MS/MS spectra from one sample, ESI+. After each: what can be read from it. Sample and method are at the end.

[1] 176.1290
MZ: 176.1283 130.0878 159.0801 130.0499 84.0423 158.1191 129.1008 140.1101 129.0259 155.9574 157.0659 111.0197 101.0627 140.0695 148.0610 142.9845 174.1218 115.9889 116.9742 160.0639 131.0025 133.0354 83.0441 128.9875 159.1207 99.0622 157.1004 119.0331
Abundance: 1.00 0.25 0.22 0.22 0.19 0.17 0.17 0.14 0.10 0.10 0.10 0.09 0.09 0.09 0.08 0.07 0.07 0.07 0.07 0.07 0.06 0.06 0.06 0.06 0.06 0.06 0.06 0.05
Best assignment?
The ion is C8H18NO3+. A better scan would help confirm this. tR 0.6 min.

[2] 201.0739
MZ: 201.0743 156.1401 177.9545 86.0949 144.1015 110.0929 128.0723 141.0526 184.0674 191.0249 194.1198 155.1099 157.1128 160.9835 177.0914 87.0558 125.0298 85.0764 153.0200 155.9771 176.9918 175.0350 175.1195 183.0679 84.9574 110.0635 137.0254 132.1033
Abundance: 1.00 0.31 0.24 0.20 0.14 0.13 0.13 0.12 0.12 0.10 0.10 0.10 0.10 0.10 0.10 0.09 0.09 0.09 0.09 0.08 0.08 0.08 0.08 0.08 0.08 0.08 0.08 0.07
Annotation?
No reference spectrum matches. Formula: undetermined. Losses from the precursor: C2H4O2 to 141.0526. Fragments with one fitting formula: 85.0764 C4H9N2+. tR 0.7 min.

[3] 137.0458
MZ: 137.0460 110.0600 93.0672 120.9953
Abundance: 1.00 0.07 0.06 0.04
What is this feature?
Ion formula probably C5H5N4O+. tR 0.9 min.

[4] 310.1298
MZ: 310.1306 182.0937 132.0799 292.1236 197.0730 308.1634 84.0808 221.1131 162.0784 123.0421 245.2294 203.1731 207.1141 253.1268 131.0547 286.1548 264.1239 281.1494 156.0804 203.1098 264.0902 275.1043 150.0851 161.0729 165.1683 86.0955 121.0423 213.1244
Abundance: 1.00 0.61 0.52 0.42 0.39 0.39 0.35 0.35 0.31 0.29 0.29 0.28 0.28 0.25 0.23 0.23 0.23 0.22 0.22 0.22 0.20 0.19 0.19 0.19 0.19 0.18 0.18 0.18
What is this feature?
Ion formula probably C15H20NO6+. A better scan would help confirm this. Much of the strong signal is not assigned to this ion. tR 1.6 min.

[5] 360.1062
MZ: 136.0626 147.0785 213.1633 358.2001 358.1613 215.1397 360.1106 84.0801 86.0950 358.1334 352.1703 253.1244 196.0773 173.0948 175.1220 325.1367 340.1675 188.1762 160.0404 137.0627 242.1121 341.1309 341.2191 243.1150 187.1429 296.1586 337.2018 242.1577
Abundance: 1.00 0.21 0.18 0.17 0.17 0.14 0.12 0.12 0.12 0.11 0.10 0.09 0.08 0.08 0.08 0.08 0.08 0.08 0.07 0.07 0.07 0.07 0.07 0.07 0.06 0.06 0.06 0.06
ion: [C5H6N5+] [C8H9N3+•] - - - [C10H19N2O3+] [precursor] [C5H10N+] - - - - - - - - - - [C9H6NO2+] - - - - - - - - -
Identity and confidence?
[M+H]+ of C12H18N5O6P; a weak lead is CCOP(=O)(O)OCC1OC(n2cnc3c(N)ncnc32)CC1O or something close to it. A better scan would help confirm this. Confidence 0.51. tR 1.7 min.
Candidates for C12H18N5O6P [M+H]+, with the chance of each: CCOP(=O)(O)OCC1OC(n2cnc3c(N)ncnc32)CC1O, p=0.36; other, p=0.64

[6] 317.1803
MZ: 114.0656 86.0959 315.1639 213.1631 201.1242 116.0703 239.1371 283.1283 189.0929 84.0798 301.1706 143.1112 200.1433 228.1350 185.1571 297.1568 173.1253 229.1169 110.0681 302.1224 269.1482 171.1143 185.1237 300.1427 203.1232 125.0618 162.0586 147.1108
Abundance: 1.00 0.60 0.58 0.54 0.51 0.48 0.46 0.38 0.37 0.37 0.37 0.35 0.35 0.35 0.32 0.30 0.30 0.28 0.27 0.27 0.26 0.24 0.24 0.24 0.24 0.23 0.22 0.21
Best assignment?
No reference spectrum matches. Formula: undetermined. Fragments with one fitting formula: 116.0703 C5H10NO2+, 114.0656 C4H8N3O+, 86.0959 C5H12N+. tR 1.7 min.

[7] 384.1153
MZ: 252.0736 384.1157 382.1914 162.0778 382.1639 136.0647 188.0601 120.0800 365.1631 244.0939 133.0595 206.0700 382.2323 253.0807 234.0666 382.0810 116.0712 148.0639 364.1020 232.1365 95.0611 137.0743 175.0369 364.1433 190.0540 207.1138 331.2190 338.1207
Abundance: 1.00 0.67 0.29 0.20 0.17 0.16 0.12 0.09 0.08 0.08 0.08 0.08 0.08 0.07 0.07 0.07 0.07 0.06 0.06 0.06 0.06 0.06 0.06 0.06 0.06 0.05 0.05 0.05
ion: [C9H10N5O4+] [precursor] - [C7H8N5+] - - - - - [C9H14N3O5+] - - - - - - [C5H10NO2+] - - - [C5H7N2+] - - - - [C11H15N2O2+] - -
Best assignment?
[M+H]+ of C14H17N5O8; best candidate, uncertain: S-N6-succinyladenosine, O=C(O)CC(Nc1ncnc2c1ncn2C1OC(CO)C(O)C1O)C(=O)O. Confidence 0.52. tR 1.8 min.
Candidates for C14H17N5O8 [M+H]+, with the chance of each: S-N6-succinyladenosine, O=C(O)CC(Nc1ncnc2c1ncn2C1OC(CO)C(O)C1O)C(=O)O, p=0.52; O=C(O)CN(CC(=O)O)c1ncnc2c1ncn2C1OC(CO)C(O)C1O, p=0.04; other, p=0.44

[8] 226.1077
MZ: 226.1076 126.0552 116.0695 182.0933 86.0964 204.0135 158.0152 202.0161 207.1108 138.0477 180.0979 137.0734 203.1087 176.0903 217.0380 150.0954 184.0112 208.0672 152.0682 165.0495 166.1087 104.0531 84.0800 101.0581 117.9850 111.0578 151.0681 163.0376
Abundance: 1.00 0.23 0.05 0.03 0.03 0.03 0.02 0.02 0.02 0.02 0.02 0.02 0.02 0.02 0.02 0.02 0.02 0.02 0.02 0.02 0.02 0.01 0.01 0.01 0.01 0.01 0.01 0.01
ion: [precursor] [C6H8NO2+] - [C10H14O3+•] [C5H12N+] - - - - - - - - - - - - - - - - - [C5H10N+] - - - - -
Annotation?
Likely formula C11H15NO4 ([M+H]+, ion C11H16NO4+). Confidence 0.78. tR 1.8 min.

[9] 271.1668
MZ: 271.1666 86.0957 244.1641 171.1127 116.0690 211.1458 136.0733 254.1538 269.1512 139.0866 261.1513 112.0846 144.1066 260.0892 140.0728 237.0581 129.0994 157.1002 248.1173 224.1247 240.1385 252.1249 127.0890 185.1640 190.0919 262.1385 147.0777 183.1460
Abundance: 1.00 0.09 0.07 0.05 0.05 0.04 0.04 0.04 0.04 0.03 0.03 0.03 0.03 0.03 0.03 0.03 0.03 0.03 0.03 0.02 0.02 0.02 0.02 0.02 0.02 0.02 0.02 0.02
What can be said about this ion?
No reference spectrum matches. Formula: undetermined. Losses from the precursor: C2H4O2 to 211.1458. Fragments with one fitting formula: 86.0957 C5H12N+. tR 1.9 min.

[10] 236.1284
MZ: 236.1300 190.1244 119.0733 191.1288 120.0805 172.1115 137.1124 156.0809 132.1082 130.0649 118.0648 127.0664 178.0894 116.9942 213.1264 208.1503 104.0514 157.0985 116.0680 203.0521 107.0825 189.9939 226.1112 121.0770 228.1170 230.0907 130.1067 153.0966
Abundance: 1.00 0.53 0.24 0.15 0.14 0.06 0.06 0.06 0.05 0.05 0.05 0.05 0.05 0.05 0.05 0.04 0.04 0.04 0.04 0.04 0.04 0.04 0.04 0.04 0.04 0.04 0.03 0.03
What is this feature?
Likely formula C13H17NO3 ([M+H]+, ion C13H18NO3+). tR 1.9 min.

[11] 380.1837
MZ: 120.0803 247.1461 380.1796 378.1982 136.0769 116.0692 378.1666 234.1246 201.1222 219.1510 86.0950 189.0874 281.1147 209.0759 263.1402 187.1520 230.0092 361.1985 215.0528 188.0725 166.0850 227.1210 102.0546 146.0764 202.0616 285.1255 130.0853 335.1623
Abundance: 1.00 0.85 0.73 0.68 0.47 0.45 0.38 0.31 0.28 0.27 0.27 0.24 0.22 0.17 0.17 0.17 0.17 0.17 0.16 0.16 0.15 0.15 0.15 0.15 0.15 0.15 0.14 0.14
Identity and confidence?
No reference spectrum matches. Formula: undetermined. Losses from the precursor: CH3NO to 335.1623, C6H10O4 to 234.1246. Fragments with one fitting formula: 120.0803 C8H10N+, 102.0546 C4H8NO2+. tR 2.0 min.

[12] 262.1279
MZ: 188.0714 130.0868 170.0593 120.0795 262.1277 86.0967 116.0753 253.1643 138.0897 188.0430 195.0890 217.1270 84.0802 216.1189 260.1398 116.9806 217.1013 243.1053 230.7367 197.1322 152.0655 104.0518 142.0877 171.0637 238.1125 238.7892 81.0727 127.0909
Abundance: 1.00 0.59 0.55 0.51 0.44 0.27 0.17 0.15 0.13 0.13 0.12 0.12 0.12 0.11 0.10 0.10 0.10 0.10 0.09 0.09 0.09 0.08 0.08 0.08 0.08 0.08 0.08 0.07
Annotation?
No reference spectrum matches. Formula: undetermined. Losses from the precursor: C6H8O6 to 86.0967. Fragments with one fitting formula: 130.0868 C6H12NO2+, 86.0967 C5H12N+, 84.0802 C5H10N+. tR 2.1 min.

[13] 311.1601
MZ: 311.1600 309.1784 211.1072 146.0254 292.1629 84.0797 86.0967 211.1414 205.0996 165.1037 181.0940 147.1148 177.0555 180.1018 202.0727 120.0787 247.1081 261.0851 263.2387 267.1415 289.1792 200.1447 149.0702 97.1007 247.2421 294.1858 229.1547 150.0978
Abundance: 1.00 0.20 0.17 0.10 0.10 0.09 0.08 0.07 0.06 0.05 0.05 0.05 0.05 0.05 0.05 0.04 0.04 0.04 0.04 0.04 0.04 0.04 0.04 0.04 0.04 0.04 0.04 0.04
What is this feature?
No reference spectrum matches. Formula: undetermined. Fragments with one fitting formula: 97.1007 C7H13+, 86.0967 C5H12N+. tR 2.2 min.

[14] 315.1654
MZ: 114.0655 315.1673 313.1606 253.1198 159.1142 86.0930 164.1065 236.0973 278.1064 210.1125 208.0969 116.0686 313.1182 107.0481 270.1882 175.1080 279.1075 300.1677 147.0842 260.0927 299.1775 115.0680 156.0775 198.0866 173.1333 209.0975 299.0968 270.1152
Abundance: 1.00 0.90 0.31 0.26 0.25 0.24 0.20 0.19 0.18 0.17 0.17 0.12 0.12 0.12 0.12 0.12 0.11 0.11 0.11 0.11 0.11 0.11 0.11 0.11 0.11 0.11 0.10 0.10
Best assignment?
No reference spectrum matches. Formula: undetermined. Fragments with one fitting formula: 114.0655 C4H8N3O+. tR 2.3 min.

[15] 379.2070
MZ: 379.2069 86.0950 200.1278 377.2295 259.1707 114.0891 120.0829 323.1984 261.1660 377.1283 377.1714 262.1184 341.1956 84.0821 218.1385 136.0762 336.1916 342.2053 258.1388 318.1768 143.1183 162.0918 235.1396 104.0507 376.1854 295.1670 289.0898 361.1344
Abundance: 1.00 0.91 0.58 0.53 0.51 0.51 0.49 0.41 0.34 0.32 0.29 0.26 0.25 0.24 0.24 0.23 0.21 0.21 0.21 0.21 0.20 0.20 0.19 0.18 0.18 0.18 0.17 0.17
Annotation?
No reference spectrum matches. Formula: undetermined. Fragments with one fitting formula: 143.1183 C7H15N2O+, 136.0762 C8H10NO+. tR 2.3 min.

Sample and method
Sample origin: Mus musculus
Acquired on: maXis
Extract: ethanol-water (9:1)
Treatment: normal chow diet
Strain: C57Bl/6
Genotype: Cd8a knockout
Material: feces
Antibiotics: none
Method: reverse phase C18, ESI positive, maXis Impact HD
Time: 6 months
Health: NASH, CD8KO
Study: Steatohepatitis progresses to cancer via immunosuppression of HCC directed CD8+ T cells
